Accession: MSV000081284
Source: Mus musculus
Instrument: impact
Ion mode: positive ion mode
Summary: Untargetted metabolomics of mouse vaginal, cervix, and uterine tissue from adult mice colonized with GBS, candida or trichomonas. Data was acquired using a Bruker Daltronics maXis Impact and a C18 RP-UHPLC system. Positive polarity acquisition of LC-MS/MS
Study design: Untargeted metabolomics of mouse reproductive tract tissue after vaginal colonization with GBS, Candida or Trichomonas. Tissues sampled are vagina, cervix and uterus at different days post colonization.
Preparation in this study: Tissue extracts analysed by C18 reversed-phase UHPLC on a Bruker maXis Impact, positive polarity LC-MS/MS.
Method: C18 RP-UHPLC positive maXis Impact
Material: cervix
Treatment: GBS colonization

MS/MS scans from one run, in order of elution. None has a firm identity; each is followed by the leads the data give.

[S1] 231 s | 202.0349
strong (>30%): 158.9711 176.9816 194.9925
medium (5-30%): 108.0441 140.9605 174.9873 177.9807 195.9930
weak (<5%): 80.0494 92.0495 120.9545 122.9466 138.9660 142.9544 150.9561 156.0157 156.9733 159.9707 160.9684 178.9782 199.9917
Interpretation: Reads as inorganic or metal-containing ion. Estimated probability 0.80.

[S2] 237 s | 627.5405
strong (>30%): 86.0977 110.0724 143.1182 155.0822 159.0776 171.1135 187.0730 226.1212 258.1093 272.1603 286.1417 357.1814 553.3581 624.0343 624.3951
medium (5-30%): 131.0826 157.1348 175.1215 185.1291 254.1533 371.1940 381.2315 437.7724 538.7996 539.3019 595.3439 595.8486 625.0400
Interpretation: Fragments with one fitting formula: 157.1348 C8H17N2O+, 86.0977 C5H12N+. Commonly read as 86.0977 (leucine or isoleucine immonium), though other structures fit.

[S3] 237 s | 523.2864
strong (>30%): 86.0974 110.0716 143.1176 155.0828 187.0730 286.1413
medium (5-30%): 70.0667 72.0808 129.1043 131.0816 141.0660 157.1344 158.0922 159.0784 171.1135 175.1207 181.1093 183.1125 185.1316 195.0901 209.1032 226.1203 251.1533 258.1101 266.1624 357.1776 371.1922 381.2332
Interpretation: Fragments with one fitting formula: 141.0660 C6H9N2O2+, 131.0816 C5H11N2O2+, 110.0716 C5H8N3+, 86.0974 C5H12N+, 72.0808 C4H10N+. Commonly read as 110.0716 (histidine immonium), 86.0974 (leucine or isoleucine immonium), though other structures fit.

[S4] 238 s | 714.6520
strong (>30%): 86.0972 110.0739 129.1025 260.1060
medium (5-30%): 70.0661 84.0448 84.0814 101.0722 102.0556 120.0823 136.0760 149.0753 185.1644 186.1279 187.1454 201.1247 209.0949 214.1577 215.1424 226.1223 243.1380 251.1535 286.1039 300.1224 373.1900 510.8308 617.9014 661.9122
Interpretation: Fragments with one fitting formula: 120.0823 C8H10N+, 102.0556 C4H8NO2+, 101.0722 C4H9N2O+, 86.0972 C5H12N+, 84.0814 C5H10N+, 84.0448 C4H6NO+, 70.0661 C4H8N+. Commonly read as 120.0823 (phenylalanine immonium), 86.0972 (leucine or isoleucine immonium), 84.0814 (lysine or pipecolate immonium), though other structures fit.

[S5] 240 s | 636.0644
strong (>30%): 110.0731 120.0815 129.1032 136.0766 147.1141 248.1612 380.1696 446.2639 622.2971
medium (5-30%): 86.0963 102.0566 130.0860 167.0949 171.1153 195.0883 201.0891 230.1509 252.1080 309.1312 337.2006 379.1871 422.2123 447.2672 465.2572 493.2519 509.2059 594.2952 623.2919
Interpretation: Fragments with one fitting formula: 129.1032 C6H13N2O+, 120.0815 C8H10N+, 86.0963 C5H12N+. Commonly read as 120.0815 (phenylalanine immonium), 86.0963 (leucine or isoleucine immonium), though other structures fit.

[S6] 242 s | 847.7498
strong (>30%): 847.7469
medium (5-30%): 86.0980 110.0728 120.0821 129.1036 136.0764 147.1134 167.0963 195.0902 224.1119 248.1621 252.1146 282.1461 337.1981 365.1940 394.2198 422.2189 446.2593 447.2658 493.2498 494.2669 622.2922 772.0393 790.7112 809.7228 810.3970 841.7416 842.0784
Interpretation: Fragments with one fitting formula: 147.1134 C6H15N2O2+, 129.1036 C6H13N2O+, 120.0821 C8H10N+. Commonly read as 120.0821 (phenylalanine immonium), though other structures fit.

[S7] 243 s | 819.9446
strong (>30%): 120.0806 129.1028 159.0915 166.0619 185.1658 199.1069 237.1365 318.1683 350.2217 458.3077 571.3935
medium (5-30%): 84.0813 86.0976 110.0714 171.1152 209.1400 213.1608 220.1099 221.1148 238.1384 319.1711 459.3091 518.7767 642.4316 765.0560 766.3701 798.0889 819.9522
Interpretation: Fragments with one fitting formula: 110.0714 C5H8N3+, 86.0976 C5H12N+, 84.0813 C5H10N+. Commonly read as 110.0714 (histidine immonium), 86.0976 (leucine or isoleucine immonium), 84.0813 (lysine or pipecolate immonium), though other structures fit.

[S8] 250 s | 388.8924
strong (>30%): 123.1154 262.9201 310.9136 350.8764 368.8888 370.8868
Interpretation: Reads as inorganic or metal-containing ion. Estimated probability 0.65.
